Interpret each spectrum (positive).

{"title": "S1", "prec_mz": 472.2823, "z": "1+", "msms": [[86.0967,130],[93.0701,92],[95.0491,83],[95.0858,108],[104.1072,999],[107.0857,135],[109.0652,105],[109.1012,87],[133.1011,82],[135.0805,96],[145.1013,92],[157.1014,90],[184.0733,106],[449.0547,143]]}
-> Low-mass fragments fit 107.0857 C8H11+, 104.1072 C5H14NO+, 86.0967 C5H12N+. Formula candidates: C24H43NO6P+ (94% of fragment height). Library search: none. Retention 8.4 min.

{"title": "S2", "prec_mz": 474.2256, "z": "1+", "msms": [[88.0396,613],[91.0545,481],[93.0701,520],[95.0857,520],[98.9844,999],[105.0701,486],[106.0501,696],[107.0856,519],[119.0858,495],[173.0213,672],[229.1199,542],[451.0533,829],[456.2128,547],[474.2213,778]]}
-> Low-mass fragments fit 106.0501 C3H8NO3+, 95.0857 C7H11+, 88.0396 C3H6NO2+. Formula: undetermined. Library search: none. Retention 8.4 min.

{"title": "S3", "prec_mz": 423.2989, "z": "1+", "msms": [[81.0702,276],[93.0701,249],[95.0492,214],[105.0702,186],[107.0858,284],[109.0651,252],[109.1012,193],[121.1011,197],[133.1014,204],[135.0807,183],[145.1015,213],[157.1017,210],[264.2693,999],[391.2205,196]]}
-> Main product ions: 264.2693 C18H34N+, 107.0858 C8H11+, 81.0702 C6H9+. [M+H]+ of C20H43N2O5P; a weak lead is Sphingosyl PE (d18:1), CCCCCCCCCCCCCC=CC(O)C(N)COP(=O)(O)OCCN or something close to it. Estimated probability 0.63. Retention 8.5 min.
Possible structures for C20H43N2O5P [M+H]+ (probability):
Sphingosyl PE (d18:1), CCCCCCCCCCCCCC=CC(O)C(N)COP(=O)(O)OCCN: 63%
none of these: 37%

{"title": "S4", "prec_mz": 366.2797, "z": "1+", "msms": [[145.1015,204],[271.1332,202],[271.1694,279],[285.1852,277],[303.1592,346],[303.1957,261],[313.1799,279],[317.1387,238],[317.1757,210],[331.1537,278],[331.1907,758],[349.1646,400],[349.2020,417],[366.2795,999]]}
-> Formula: undetermined. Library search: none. Retention 8.6 min.

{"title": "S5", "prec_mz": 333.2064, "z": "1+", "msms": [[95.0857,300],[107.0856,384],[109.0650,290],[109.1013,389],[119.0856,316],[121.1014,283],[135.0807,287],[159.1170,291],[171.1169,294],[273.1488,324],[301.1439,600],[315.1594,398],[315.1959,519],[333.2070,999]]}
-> Losses from the precursor: H2O to 315.1959. The ion is C20H29O4+. Estimated probability 1.00. Retention 8.7 min.

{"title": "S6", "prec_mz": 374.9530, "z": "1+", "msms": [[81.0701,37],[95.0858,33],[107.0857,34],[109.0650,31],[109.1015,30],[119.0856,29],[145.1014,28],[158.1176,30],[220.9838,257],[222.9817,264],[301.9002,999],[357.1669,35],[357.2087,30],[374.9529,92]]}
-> Formula candidates: C16H9BrClN2O2+ (55% of fragment height). If right, neutral C16H8BrClN2O2, [M+H]+. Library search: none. Retention 8.8 min.

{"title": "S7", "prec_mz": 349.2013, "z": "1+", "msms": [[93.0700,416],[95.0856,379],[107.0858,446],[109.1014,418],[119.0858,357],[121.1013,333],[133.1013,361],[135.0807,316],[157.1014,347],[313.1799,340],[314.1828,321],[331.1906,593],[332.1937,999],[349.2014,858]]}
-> Losses from the precursor: H2O to 331.1906, 2 H2O to 313.1799. Ion C20H29O5+, likely [M+H]+ of C20H28O5; structure open. Estimated probability 0.89. Retention 8.8 min.

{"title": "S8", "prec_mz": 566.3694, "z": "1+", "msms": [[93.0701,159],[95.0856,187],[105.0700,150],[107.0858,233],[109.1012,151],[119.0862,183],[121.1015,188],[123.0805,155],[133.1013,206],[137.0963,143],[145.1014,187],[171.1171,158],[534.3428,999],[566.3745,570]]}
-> Losses from the precursor: CH4O to 534.3428. Low-mass fragments fit 107.0858 C8H11+, 95.0856 C7H11+, 93.0701 C7H9+. Formula candidates: C31H52NO8+ (95% of fragment height). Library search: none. Retention 8.8 min.

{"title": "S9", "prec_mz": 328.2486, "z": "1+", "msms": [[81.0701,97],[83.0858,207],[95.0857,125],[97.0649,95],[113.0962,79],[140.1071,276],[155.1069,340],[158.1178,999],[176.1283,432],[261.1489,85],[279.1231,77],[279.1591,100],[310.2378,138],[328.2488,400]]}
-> Losses from the precursor: H2O to 310.2378. Assigned ions: 176.1283 C8H18NO3+, 158.1178 C8H16NO2+, 155.1069 C9H15O2+, 140.1071 C8H14NO+. Likely CC(C)CC1NC(=O)CCCCCCCC(C)OC(=O)CC1O or a close isomer (C18H33NO4, [M+H]+). Estimated probability 0.77. Retention 8.9 min.

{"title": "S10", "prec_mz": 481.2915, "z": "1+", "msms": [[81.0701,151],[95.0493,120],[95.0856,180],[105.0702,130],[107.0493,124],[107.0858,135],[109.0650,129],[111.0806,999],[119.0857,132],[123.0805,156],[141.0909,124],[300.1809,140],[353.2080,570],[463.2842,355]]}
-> Assigned ions: 353.2080 C18H29N2O5+, 111.0806 C7H11O+, 95.0856 C7H11+. Ion formula probably C25H41N2O7+. Estimated probability 0.64. Retention 8.9 min.

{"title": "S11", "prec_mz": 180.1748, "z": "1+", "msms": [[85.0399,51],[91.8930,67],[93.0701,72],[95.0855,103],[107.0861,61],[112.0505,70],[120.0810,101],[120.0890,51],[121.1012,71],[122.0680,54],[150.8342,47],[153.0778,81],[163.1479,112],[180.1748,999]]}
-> Losses from the precursor: NH3 to 163.1479. The ion is C12H22N+. Possibly formed in the source. Retention 9.0 min.

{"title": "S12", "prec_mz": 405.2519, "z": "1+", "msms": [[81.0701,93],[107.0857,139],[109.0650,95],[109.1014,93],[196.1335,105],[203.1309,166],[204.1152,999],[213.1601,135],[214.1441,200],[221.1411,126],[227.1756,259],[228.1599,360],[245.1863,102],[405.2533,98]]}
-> Low-mass fragments fit 109.0650 C7H9O+, 107.0857 C8H11+, 81.0701 C6H9+. Formula: undetermined. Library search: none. Retention 9.1 min.

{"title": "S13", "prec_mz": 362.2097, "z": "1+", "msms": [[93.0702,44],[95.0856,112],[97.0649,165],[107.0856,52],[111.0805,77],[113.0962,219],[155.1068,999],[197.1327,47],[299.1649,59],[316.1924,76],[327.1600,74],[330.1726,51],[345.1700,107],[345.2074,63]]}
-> Low-mass fragments fit 155.1068 C9H15O2+, 113.0962 C7H13O+, 97.0649 C6H9O+. Formula candidates: C17H33NO5P+ (88% of fragment height). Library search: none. Retention 9.1 min.

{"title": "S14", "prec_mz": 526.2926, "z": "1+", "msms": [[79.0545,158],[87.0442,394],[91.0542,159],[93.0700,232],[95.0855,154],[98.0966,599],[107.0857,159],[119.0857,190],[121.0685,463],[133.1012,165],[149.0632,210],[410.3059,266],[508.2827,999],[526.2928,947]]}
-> Losses from the precursor: H2O to 508.2827. Low-mass fragments fit 98.0966 C6H12N+, 93.0700 C7H9+, 87.0442 C4H7O2+. Formula: undetermined. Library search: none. Retention 9.1 min.

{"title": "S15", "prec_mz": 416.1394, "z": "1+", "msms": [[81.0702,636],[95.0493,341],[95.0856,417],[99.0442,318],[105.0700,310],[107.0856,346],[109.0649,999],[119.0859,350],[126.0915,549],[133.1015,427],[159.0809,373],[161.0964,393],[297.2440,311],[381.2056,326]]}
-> Low-mass fragments fit 126.0915 C7H12NO+, 109.0649 C7H9O+, 81.0702 C6H9+. Formula candidates: C27H18N3O2+ (86% of fragment height); C14H26NO13+ (86% of fragment height). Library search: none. Retention 9.1 min.

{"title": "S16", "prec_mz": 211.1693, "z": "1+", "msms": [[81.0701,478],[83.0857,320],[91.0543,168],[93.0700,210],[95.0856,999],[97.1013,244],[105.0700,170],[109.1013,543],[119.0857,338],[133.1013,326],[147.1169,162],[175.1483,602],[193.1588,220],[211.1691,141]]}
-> Losses from the precursor: H2O to 193.1588, 2 H2O to 175.1483. Assigned ions: 175.1483 C13H19+, 109.1013 C8H13+, 95.0856 C7H11+, 81.0701 C6H9+. Probably FA 13:1;O, C13H24O3, as [M+H-H2O]+. Estimated probability 0.72. Retention 9.2 min.

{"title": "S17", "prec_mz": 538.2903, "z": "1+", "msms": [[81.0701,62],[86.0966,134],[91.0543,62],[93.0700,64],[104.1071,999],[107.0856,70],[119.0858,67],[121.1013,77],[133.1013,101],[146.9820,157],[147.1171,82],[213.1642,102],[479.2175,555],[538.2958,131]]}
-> Losses from the precursor: C3H9N to 479.2175. A weak lead: LPC 18:4, C26H46NO7P, [M+Na]+. Estimated probability 0.56. Retention 9.3 min.

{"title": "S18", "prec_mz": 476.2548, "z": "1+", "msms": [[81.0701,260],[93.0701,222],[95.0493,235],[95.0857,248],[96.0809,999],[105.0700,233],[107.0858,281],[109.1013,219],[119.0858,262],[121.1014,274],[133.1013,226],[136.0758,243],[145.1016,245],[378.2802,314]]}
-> Low-mass fragments fit 119.0858 C9H11+, 107.0858 C8H11+, 96.0809 C6H10N+. Formula: undetermined. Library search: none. Retention 9.3 min.

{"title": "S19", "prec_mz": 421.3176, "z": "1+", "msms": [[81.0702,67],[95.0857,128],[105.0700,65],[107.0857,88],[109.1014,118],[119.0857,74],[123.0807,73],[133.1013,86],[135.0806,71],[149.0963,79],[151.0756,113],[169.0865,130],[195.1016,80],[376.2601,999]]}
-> Losses from the precursor: C2H7N to 376.2601. Low-mass fragments fit 169.0865 C9H13O3+, 109.1014 C8H13+, 95.0857 C7H11+. Formula candidates: C23H41N4O3+ (100% of fragment height). If right, neutral C23H40N4O3, [M+H]+. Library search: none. Retention 9.4 min.

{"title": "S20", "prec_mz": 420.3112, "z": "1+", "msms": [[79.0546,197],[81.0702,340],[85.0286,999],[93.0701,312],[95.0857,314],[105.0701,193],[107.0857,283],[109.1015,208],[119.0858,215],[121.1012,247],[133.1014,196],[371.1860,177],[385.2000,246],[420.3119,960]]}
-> Fragments: 95.0857 C7H11+, 85.0286 C4H5O2+, 81.0702 C6H9+. Ion C25H42NO4+, likely [M+NH4]+ of C25H38O4; structure open. Estimated probability 0.83. Retention 9.4 min.
Possible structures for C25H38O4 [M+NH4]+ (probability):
terpestacin, CC1=CCC2(C)C(=O)C(O)=C(C(C)CO)C2CC=C(C)C(O)CCC(C)=CCC1: 27%
CCC1=CCC(=O)OC1C=CC(CC)C(O)CC(O)C=CC=CC1CCCCC1: 5%
none of these: 68%

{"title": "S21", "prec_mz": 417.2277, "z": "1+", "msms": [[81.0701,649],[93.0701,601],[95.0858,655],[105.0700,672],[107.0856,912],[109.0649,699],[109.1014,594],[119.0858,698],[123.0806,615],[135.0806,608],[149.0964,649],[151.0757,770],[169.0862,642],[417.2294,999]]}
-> Ion formula probably C24H33O6+. This spectrum alone may not be enough to confirm it. Estimated probability 0.56. Retention 9.5 min.

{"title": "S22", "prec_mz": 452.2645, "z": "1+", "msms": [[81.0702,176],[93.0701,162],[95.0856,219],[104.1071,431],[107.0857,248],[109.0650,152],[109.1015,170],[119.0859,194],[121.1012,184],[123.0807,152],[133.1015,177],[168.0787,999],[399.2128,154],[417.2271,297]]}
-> Losses from the precursor: H2O + NH3 to 417.2271. Ion formula probably C24H38NO7+. Estimated probability 0.81. Retention 9.5 min.

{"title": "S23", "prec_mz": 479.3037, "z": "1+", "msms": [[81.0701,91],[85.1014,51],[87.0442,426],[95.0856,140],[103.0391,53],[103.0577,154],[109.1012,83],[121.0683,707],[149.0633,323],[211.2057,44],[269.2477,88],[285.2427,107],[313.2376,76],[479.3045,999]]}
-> Low-mass fragments fit 95.0856 C7H11+, 87.0442 C4H7O2+, 81.0701 C6H9+. Formula candidates: C24H47O7S+ (100% of fragment height). If right, neutral C24H46O7S, [M+H]+. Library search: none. Retention 9.5 min.

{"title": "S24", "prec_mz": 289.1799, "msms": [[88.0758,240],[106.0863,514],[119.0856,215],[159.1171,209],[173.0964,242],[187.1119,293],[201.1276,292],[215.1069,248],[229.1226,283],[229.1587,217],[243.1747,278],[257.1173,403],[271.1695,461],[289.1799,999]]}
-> Losses from the precursor: H2O to 271.1695, CH2O2 to 243.1747, C2H4O2 to 229.1587. Ion formula probably C18H25O3+. Estimated probability 0.88. Retention 9.6 min.

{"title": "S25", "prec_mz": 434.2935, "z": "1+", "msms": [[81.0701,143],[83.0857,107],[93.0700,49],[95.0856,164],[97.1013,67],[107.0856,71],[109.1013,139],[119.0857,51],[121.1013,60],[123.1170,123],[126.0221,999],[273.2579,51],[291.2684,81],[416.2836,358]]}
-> Losses from the precursor: H2O to 416.2836. A weak lead: FA 20:1;O amide of taurine, C22H43NO5S, [M+H]+. Estimated probability 0.78. Retention 9.6 min.

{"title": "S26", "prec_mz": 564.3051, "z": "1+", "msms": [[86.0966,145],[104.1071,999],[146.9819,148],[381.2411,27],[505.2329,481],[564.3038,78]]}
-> Losses from the precursor: C3H9N to 505.2329. A weak lead: LPC 20:5, C28H48NO7P, [M+Na]+. Estimated probability 0.51. Retention 9.6 min.

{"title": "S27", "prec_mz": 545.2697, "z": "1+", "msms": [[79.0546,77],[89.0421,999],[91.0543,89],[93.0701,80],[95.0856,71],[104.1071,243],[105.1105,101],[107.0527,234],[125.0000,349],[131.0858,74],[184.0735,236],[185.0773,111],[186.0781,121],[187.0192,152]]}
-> Low-mass fragments fit 104.1071 C5H14NO+, 93.0701 C7H9+, 91.0543 C7H7+. Formula: undetermined. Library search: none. Retention 9.6 min.

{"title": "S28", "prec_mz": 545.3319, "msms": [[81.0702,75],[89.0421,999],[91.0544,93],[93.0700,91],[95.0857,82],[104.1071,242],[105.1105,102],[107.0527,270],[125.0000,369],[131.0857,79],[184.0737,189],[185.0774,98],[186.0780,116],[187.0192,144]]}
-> Low-mass fragments fit 104.1071 C5H14NO+, 93.0700 C7H9+, 91.0544 C7H7+. Formula: undetermined. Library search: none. Retention 9.6 min.

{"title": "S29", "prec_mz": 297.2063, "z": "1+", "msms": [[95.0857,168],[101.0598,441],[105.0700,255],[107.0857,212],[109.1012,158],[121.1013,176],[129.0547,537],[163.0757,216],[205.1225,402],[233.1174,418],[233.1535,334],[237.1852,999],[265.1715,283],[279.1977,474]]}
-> Losses from the precursor: C2H4O2 to 237.1852. Ion formula probably C17H29O4+. Estimated probability 0.75. Retention 9.7 min.

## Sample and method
Source given for the study: Ocean Environmental Samples
Instrument: Q Exactive
Study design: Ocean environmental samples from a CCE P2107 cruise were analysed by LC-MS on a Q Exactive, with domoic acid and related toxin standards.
Method: Q Exactive
Setting: ocean, CCE P2107 cruise
Title: 220420 CCEP2107JA EnvMetabOrbi
Accession: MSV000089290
